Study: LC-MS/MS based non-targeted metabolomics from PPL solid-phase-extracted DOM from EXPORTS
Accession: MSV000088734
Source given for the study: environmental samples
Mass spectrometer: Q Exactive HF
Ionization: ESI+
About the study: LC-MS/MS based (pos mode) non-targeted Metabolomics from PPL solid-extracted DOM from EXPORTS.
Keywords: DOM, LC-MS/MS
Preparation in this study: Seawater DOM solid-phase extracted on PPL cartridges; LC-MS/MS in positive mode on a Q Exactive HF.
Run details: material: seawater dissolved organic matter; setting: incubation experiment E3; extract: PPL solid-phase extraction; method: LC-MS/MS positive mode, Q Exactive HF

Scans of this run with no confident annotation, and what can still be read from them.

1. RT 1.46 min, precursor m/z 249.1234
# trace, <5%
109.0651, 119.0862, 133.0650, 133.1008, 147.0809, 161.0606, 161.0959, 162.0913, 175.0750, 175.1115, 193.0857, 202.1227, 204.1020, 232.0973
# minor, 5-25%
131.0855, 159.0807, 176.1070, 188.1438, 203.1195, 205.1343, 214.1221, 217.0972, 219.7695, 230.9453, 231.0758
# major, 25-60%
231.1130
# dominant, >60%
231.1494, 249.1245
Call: Tentative composition C13H17N2O3+.

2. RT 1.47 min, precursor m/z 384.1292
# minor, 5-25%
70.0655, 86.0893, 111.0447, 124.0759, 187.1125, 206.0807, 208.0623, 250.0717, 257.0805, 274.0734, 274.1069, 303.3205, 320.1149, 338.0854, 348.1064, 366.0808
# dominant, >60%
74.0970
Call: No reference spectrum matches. No formula scored well. Mass differences fit CH2O2 + H2O to 320.1149. Small ions: 124.0759 C7H10NO+, 111.0447 C6H7O2+, 74.0970 C4H12N+, 70.0655 C4H8N+.

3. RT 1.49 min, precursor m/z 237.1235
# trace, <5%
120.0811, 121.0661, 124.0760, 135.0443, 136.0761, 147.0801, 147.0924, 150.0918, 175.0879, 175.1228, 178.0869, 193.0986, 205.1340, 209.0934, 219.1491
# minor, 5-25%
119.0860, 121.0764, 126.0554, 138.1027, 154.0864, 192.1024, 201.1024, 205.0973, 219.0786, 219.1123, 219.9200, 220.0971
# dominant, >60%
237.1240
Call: Ion formula C12H17N2O3+; adduct and structure open.
Annotated peaks: 237.1240 C12H17N2O3+ precursor; 220.0971 C12H14NO3+ (NH3 lost); 209.0934 C10H13N2O3+ (C2H4 lost); 205.0973 C11H13N2O2+ (CH4O lost); 201.1024 C12H13N2O+ (2 H2O lost); 193.0986 C10H13N2O2+ (C2H4O lost); 192.1024 C11H14NO2+ (CH3NO lost); 178.0869 C10H12NO2+ (C2H5NO lost); 175.1228 C11H15N2+ (CH2O3 lost); 175.0879 C10H11N2O+ (C2H6O2 lost); 154.0864 C8H12NO2+ (C4H5NO lost); 150.0918 C9H12NO+ (C3H5NO2 lost); 147.0924 C9H11N2+ (C3H6O3 lost); 147.0801 C10H11O+ (C2H6N2O2 lost); 136.0761 C8H10NO+ (C4H7NO2 lost); 135.0443 C8H7O2+ (C4H10N2O lost); 126.0554 C6H8NO2+ (C6H9NO lost); 124.0760 C7H10NO+ (C5H7NO2 lost); 121.0764 C7H9N2+ (C5H8O3 lost); 121.0661 C8H9O+ (C4H8N2O2 lost); 120.0811 C8H10N+ (C4H7NO3 lost); 119.0860 C9H11+ (C3H6N2O3 lost)

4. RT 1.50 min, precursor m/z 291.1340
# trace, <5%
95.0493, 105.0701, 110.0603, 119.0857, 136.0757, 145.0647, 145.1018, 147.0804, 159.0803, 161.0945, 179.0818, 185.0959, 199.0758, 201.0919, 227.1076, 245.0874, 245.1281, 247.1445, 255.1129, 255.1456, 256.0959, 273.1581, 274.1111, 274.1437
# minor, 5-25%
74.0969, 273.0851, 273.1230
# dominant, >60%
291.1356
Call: Ion formula C15H19N2O4+; adduct and structure open.
Annotated peaks: 291.1356 C15H19N2O4+ precursor; 255.1129 C15H15N2O2+ (2 H2O lost); 247.1445 C14H19N2O2+ (CO2 lost); 201.0919 C13H13O2+ (C2H6N2O2 lost); 199.0758 C13H11O2+ (C2H8N2O2 lost); 185.0959 C13H13O+ (C2H6N2O3 lost); 179.0818 C9H11N2O2+ (C6H8O2 lost); 159.0803 C11H11O+ (C4H8N2O3 lost); 147.0804 C10H11O+ (C5H8N2O3 lost); 145.1018 C11H13+ (C4H6N2O4 lost); 145.0647 C10H9O+ (C5H10N2O3 lost); 136.0757 C8H10NO+ (C7H9NO3 lost); 119.0857 C9H11+ (C6H8N2O4 lost); 110.0603 C6H8NO+ (C9H11NO3 lost); 105.0701 C8H9+ (C7H10N2O4 lost); 95.0493 C6H7O+ (C9H12N2O3 lost); 74.0969 C4H12N+

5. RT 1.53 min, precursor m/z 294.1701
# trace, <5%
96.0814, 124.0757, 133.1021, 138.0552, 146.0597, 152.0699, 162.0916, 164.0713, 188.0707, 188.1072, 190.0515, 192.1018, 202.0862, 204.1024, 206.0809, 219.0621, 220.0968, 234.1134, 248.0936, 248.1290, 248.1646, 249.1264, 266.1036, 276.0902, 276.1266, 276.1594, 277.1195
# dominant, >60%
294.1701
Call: Tentative composition C16H24NO4+.
Annotated peaks: 294.1701 C16H24NO4+ precursor; 276.1594 C16H22NO3+ (H2O lost); 248.1646 C15H22NO2+ (CH2O2 lost); 248.1290 C14H18NO3+ (C2H6O lost); 234.1134 C13H16NO3+ (C3H8O lost); 220.0968 C12H14NO3+ (C4H10O lost); 206.0809 C11H12NO3+ (C5H12O lost); 204.1024 C12H14NO2+ (C4H10O2 lost); 192.1018 C11H14NO2+ (C5H10O2 lost); 188.1072 C12H14NO+ (C4H10O3 lost); 164.0713 C9H10NO2+ (C7H14O2 lost); 162.0916 C10H12NO+ (C6H12O3 lost); 146.0597 C9H8NO+ (C7H16O3 lost); 138.0552 C7H8NO2+ (C9H16O2 lost); 133.1021 C10H13+ (C6H11NO4 lost); 124.0757 C7H10NO+ (C9H14O3 lost); 96.0814 C6H10N+ (C10H14O4 lost)

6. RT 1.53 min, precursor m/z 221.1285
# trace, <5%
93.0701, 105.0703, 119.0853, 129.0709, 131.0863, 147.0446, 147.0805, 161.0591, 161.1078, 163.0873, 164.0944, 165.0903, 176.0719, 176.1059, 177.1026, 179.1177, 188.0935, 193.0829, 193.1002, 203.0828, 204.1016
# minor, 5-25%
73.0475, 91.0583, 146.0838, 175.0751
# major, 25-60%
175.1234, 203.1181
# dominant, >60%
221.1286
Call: C12H17N2O2+; most likely C12H16N2O2 as [M+H]+. No structure assigned.
Annotated peaks: 221.1286 C12H17N2O2+ precursor; 203.1181 C12H15N2O+ (H2O lost); 175.1234 C11H15N2+ (CH2O2 lost); 175.0751 C11H11O2+ (CH6N2 lost); 163.0873 C9H11N2O+ (C3H6O lost); 161.1078 C10H13N2+ (C2H4O2 lost); 147.0805 C10H11O+ (C2H6N2O lost); 146.0838 C9H10N2+•; 129.0709 C10H9+ (C2H8N2O2 lost); 119.0853 C9H11+ (C3H6N2O2 lost)

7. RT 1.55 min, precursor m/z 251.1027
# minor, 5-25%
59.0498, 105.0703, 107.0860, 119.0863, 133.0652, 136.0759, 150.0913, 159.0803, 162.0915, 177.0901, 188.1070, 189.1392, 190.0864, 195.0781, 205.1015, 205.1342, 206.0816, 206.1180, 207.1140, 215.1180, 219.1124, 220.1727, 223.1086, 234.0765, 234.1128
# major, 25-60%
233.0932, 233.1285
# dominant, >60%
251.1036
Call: Ion formula C12H15N2O4+; adduct and structure open.

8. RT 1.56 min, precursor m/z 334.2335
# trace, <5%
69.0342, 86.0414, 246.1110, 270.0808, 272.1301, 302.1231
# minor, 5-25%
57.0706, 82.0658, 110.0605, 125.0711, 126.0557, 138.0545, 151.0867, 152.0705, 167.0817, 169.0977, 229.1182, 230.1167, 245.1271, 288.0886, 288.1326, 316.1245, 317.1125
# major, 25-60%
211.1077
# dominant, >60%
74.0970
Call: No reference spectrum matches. No formula scored well. Small ions: 126.0557 C6H8NO2+, 125.0711 C6H9N2O+, 110.0605 C6H8NO+, 82.0658 C5H8N+, 74.0970 C4H12N+.
